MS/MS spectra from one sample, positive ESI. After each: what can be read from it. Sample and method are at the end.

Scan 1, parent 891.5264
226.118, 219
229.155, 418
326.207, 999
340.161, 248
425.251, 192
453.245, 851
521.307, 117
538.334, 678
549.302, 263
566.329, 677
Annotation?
Tentatively CCC(C)C(NC(=O)C(CC(N)=O)NC(=O)C(CCC(N)=O)NC(=O)C1CCCN1C(=O)C(N)CC(C)C)C(=O)N1CCCC1C(=O)N1CCCC1C(=O)NC(CC(C)C)C(=O)O or a related isomer (C42H70N10O11, [M+H]+). RT 3.4 min.
Fragment ions: 229.155 C11H21N2O3+ | 226.118 C10H16N3O3+
Structure candidates for C42H70N10O11 [M+H]+, most likely first: CCC(C)C(NC(=O)C(CC(N)=O)NC(=O)C(CCC(N)=O)NC(=O)C1CCCN1C(=O)C(N)CC(C)C)C(=O)N1CCCC1C(=O)N1CCCC1C(=O)NC(CC(C)C)C(=O)O, p=0.13 | other, p=0.87

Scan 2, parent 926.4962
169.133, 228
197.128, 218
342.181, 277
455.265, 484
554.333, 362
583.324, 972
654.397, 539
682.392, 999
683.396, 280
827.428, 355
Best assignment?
Tentatively CCC(C)C(NC(=O)C(Cc1ccccc1)NC(=O)C1CCCN1C(=O)C1CCCN1C(=O)C(N)C(C)C)C(=O)NC(CCC(N)=O)C(=O)N1CCCC1C(=O)NC(CCC(=O)O)C(=O)O or a related isomer (C45H67N9O12, [M+H]+). RT 3.4 min.
Fragment ions: 827.428 C40H59N8O11+ (C5H9NO lost) | 342.181 C19H24N3O3+ | 197.128 C10H17N2O2+ | 169.133 C9H17N2O+

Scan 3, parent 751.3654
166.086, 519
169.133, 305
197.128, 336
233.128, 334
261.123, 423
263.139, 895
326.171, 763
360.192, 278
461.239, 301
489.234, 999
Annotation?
[M+H]+ of C38H50N6O10; probably CC(C)C(NC(=O)C1CCCN1C(=O)C(N)Cc1ccc(O)cc1)C(=O)NC(CCC(=O)O)C(=O)N1CCCC1C(=O)NC(Cc1ccccc1)C(=O)O or a near isomer. Likely class: Carboxylic acids and derivatives. RT 3.3 min.
Fragment ions: 489.234 C24H33N4O7+ | 360.192 C19H26N3O4+ | 326.171 C15H24N3O5+ | 263.139 C14H19N2O3+ | 261.123 C14H17N2O3+ | 233.128 C13H17N2O2+ | 197.128 C10H17N2O2+ | 169.133 C9H17N2O+ | 166.086 C9H12NO2+
Structure candidates for C38H50N6O10 [M+H]+, most likely first: CC(C)C(NC(=O)C1CCCN1C(=O)C(N)Cc1ccc(O)cc1)C(=O)NC(CCC(=O)O)C(=O)N1CCCC1C(=O)NC(Cc1ccccc1)C(=O)O, p=0.79 | other, p=0.21

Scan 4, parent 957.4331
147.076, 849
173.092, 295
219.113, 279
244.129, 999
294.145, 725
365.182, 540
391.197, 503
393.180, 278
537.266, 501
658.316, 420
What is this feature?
Low-mass fragments fit 173.092 C7H13N2O3+, 147.076 C5H11N2O3+. RT 3.5 min.

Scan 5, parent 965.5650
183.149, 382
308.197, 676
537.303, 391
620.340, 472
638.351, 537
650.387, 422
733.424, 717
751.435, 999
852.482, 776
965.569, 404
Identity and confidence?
Tentatively CCC(C)C(N)C(=O)N1CCCC1C(=O)N1CCCC1C(=O)NC(CC(C)C)C(=O)NC(C(=O)NC(CCC(N)=O)C(=O)NC(C(=O)N1CCCC1C(=O)NC(C(=O)O)C(C)C)C(C)O)C(C)O or a related isomer (C45H76N10O13, [M+H]+). Likely class: Polypeptides. RT 3.3 min.
Fragment ions: 965.569 C45H77N10O13+ (precursor) | 852.482 C39H66N9O12+ | 308.197 C16H26N3O3+ | 183.149 C10H19N2O+
Structure candidates for C45H76N10O13 [M+H]+, most likely first: CCC(C)C(N)C(=O)N1CCCC1C(=O)N1CCCC1C(=O)NC(CC(C)C)C(=O)NC(C(=O)NC(CCC(N)=O)C(=O)NC(C(=O)N1CCCC1C(=O)NC(C(=O)O)C(C)C)C(C)O)C(C)O, p=0.50 | other, p=0.50

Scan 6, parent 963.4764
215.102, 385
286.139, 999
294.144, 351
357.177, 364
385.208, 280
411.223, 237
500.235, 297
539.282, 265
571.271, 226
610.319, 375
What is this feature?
No confident match or formula. RT 3.4 min.

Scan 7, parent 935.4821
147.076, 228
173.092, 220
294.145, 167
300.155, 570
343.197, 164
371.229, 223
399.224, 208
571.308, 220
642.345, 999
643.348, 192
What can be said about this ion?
Low-mass fragments fit 173.092 C7H13N2O3+, 147.076 C5H11N2O3+. RT 3.4 min.

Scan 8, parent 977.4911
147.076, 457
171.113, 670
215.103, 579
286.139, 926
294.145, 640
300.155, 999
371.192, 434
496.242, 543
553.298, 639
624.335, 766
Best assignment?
Low-mass fragments fit 147.076 C5H11N2O3+. RT 3.4 min.

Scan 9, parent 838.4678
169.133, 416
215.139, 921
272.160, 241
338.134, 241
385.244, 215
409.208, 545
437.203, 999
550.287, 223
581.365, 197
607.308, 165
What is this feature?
Ion formula probably C38H64N9O12+. This ion alone may not settle the call. RT 3.5 min.
Fragment ions: 272.160 C12H22N3O4+ | 215.139 C10H19N2O3+ | 169.133 C9H17N2O+

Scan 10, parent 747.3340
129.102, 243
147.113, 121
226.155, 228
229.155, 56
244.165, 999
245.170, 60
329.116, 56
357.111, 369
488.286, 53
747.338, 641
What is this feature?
Ion formula probably C30H51N8O12S+. This spectrum alone may not be enough to confirm it. RT 3.4 min.
Fragment ions: 747.338 C30H51N8O12S+ (precursor) | 244.165 C11H22N3O3+ | 229.155 C11H21N2O3+ | 226.155 C11H20N3O2+ | 147.113 C6H15N2O2+ | 129.102 C6H13N2O+

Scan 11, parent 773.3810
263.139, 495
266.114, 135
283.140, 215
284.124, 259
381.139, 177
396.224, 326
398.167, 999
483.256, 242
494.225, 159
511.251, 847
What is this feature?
C36H53N8O11+; most likely C36H52N8O11 as [M+H]+. No structure assigned. RT 3.4 min.
Fragment ions: 494.225 C22H32N5O8+ | 263.139 C14H19N2O3+

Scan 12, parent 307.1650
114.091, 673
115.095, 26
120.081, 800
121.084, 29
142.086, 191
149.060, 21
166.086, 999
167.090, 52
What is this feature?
Tentatively Acetyl-valyl-phenylalanine, CC(=O)NC(C(=O)NC(Cc1ccccc1)C(=O)O)C(C)C or a related isomer (C16H22N2O4, [M+H]+). Likely class: Carboxylic acids and derivatives. RT 3.4 min.
Fragment ions: 166.086 C9H12NO2+ | 142.086 C7H12NO2+ | 120.081 C8H10N+ | 114.091 C6H12NO+
Structure candidates for C16H22N2O4 [M+H]+, most likely first: Acetyl-valyl-phenylalanine, CC(=O)NC(C(=O)NC(Cc1ccccc1)C(=O)O)C(C)C, p=0.53 | other, p=0.47

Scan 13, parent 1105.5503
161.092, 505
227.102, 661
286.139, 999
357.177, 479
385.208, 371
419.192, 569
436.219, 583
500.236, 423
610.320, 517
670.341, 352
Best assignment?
Low-mass fragments fit 161.092 C6H13N2O3+. RT 3.4 min.

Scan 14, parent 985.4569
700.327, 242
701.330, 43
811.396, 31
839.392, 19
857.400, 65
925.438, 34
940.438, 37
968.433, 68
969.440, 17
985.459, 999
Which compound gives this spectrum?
Neutral losses: NH3 to 968.433, CH3NO to 940.438, C2H4O2 to 925.438. RT 3.4 min.

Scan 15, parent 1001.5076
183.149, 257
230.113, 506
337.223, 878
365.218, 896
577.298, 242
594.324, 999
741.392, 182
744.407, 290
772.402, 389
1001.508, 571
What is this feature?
Tentatively CCC(C)C(NC(=O)C1CCCN1C(=O)CNC(=O)C1CCCN1C(=O)C(Cc1ccccc1)NC(=O)C1CCCN1C(=O)C(N)Cc1ccc(O)cc1)C(=O)N1CCCC1C(=O)NC(CC(N)=O)C(=O)O or a related isomer (C50H68N10O12, [M+H]+). Likely class: Carboxylic acids and derivatives. RT 3.5 min.
Fragment ions: 1001.508 C50H69N10O12+ (precursor) | 230.113 C9H16N3O4+ | 183.149 C10H19N2O+
Structure candidates for C50H68N10O12 [M+H]+, most likely first: CCC(C)C(NC(=O)C1CCCN1C(=O)CNC(=O)C1CCCN1C(=O)C(Cc1ccccc1)NC(=O)C1CCCN1C(=O)C(N)Cc1ccc(O)cc1)C(=O)N1CCCC1C(=O)NC(CC(N)=O)C(=O)O, p=0.38 | other, p=0.62

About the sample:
Species: Streptomyces sp.
Acquired on: Q Exactive
Study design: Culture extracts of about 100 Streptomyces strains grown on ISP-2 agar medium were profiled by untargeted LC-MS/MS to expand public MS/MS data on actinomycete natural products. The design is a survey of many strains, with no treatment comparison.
This injection: time: 14 days; material: culture extract; extract: methanol; method: C18 reversed phase, positive mode DDA, Q Exactive; medium: ISP-2 agar
Title: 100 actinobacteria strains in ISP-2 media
